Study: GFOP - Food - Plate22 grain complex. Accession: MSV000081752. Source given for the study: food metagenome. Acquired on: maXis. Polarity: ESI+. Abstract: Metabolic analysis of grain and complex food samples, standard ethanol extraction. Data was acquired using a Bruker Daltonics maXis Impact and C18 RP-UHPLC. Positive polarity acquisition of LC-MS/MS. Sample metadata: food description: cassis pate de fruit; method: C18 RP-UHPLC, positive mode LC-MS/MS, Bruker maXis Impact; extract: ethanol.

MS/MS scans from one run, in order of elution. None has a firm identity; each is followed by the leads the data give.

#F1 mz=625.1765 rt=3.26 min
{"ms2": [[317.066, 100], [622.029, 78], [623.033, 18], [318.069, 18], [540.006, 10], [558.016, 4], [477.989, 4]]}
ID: Composition C28H33O16+; not identified further.

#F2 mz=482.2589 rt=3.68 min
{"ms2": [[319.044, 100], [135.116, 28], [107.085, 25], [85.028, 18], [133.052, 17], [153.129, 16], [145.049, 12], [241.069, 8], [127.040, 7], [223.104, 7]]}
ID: Small ions: 135.116 C10H15+, 107.085 C8H11+, 85.028 C4H5O2+.

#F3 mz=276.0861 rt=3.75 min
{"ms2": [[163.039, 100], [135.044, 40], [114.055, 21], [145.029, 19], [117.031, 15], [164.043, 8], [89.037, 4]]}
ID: C14H14NO5+; most likely C14H13NO5 as [M+H]+. No structure assigned. (p = 0.79).
Chance of each structure for C14H13NO5 [M+H]+: 0.07 O=C(C=Cc1ccc(O)c(O)c1)NC1=C(O)CCC1=O (in silico); 0.05 O=C(C=Cc1ccc(O)c(O)c1)N1CCC2OC2C1=O (in silico); 0.88 something else
Assigned peaks: 114.055 C5H8NO2+; 135.044 C8H7O2+; 145.029 C9H5O2+; 163.039 C9H7O3+

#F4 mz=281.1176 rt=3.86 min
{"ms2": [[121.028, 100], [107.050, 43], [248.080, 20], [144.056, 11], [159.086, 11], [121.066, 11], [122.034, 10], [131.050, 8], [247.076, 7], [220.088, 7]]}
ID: Best ion formula, uncertain: C18H17O3+. (p = 0.76).
Chance of each structure for C18H16O3 [M+H]+: 0.22 CC(C)c1oc2ccccc2c1C(=O)c1ccc(O)cc1; 0.13 (2,2-dimethylchromen-6-yl)-(4-hydroxyphenyl)methanone, CC1(C)C=Cc2cc(C(=O)c3ccc(O)cc3)ccc2O1; 0.65 something else
Assigned peaks: 121.028 C7H5O2+; 131.050 C9H7O+; 247.076 C17H11O2+

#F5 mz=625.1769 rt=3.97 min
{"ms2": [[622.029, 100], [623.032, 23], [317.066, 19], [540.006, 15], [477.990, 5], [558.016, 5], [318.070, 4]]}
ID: Composition C28H33O16+; not identified further. Much of the strong signal is not assigned to this ion.

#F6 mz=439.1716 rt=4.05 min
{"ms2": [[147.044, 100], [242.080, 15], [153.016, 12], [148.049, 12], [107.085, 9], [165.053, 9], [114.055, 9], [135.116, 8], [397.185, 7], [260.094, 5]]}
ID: Best ion formula, uncertain: C20H27N2O9+. Another ion of the same compound would help confirm this. (p = 0.89).
Assigned peaks: 107.085 C8H11+; 114.055 C5H8NO2+; 135.116 C10H15+; 147.044 C9H7O2+

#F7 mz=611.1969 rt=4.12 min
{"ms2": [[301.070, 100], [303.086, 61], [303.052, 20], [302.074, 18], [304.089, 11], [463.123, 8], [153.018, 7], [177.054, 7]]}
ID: [M+H]+ of C28H34O15; probably Hesperidin, COc1ccc(C2CC(=O)c3c(O)cc(OC4OC(COC5OC(C)C(O)C(O)C5O)C(O)C(O)C4O)cc3O2)cc1O or a near isomer. Class: Flavonoids. (p = 0.88).
Chance of each structure for C28H34O15 [M+H]+: 0.43 Hesperidin, COc1ccc(C2CC(=O)c3c(O)cc(OC4OC(COC5OC(C)C(O)C(O)C5O)C(O)C(O)C4O)cc3O2)cc1O; 0.11 Neohesperidin, COc1ccc(C2CC(=O)c3c(O)cc(OC4OC(CO)C(O)C(O)C4OC4OC(C)C(O)C(O)C4O)cc3O2)cc1O; 0.46 something else
Assigned peaks: 153.018 C7H5O4+; 177.054 C10H9O3+; 301.070 C16H13O6+; 303.086 C16H15O6+; 463.123 C22H23O11+

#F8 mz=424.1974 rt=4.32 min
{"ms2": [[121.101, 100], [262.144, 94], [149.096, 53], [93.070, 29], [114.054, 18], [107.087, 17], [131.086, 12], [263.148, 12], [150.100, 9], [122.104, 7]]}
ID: Mass differences fit C6H10O5 to 262.144. Small ions: 149.096 C10H13O+, 131.086 C10H11+, 121.101 C9H13+, 114.054 C5H8NO2+, 93.070 C7H9+.

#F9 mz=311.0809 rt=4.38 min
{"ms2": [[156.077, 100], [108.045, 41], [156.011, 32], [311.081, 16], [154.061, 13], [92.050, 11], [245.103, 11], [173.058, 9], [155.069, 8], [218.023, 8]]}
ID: Likely Sulfadimethoxine, COc1cc(NS(=O)(=O)c2ccc(N)cc2)nc(OC)n1 (C12H14N4O4S, [M+H]+). Class: Benzene and substituted derivatives. (p = 0.79).
Chance of each structure for C12H14N4O4S [M+H]+: 0.79 Sulfadimethoxine, COc1cc(NS(=O)(=O)c2ccc(N)cc2)nc(OC)n1; 0.09 sulphamoprine, COc1cc(OC)nc(NS(=O)(=O)c2ccc(N)cc2)n1; 0.05 Sulfadoxine, COc1ncnc(NS(=O)(=O)c2ccc(N)cc2)c1OC; 0.07 something else
Assigned peaks: 92.050 C6H6N+ (*c1ccc(N)cc1); 108.045 C6H6NO+; 154.061 C6H8N3O2+ (*Nc1cc(OC)nc(OC)n1); 156.011 C6H6NO2S+ (*S(=O)(=O)c1ccc(N)cc1); 156.077 C6H10N3O2+ (*Nc1cc(OC)nc(OC)n1); 218.023 C6H8N3O4S+ (*S(=O)(=O)Nc1cc(OC)nc(OC)n1); 245.103 C12H13N4O2+; 311.081 C12H15N4O4S+ (precursor)

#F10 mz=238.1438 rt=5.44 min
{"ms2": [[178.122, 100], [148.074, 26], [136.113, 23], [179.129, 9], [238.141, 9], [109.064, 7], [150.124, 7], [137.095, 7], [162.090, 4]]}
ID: Composition C13H20NO3+; not identified further. A better scan would help confirm this.

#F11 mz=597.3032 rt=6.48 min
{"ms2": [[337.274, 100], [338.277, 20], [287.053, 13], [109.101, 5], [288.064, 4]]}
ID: Tentatively the lipid LPI 18:2 (C27H49O12P, [M+H]+). (p = 0.63).
Assigned peaks: 109.101 C8H13+; 287.053 C8H16O9P+; 337.274 C21H37O3+

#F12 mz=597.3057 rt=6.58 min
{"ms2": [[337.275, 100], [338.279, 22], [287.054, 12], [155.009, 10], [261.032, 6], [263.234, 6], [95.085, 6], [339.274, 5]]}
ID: Tentatively the lipid LPI 18:2 (C27H49O12P, [M+H]+). (p = 0.66).
Assigned peaks: 95.085 C7H11+; 155.009 C3H8O5P+; 261.032 C13H10O4P+; 287.054 C15H11O6+; 337.275 C21H37O3+

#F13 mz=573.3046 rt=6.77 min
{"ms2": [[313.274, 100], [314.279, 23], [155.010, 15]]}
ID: Probably LPI 16:0, C25H49O12P, as [M+H]+. (p = 0.90).
Assigned peaks: 155.010 C3H8O5P+; 313.274 C19H37O3+

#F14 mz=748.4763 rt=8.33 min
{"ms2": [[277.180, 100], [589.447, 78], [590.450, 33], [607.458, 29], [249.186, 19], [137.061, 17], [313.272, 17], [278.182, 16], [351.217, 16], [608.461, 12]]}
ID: Best ion formula, uncertain: C38H71NO11P+.
Assigned peaks: 137.061 C8H9O2+; 249.186 C16H25O2+; 277.180 C17H25O3+; 313.272 C19H37O3+; 351.217 C20H31O5+; 589.447 C36H61O6+; 607.458 C36H63O7+

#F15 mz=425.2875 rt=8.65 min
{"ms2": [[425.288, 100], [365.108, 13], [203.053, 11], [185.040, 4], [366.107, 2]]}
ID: Best ion formula, uncertain: C22H42NaO6+. Another ion of the same compound would help confirm this.
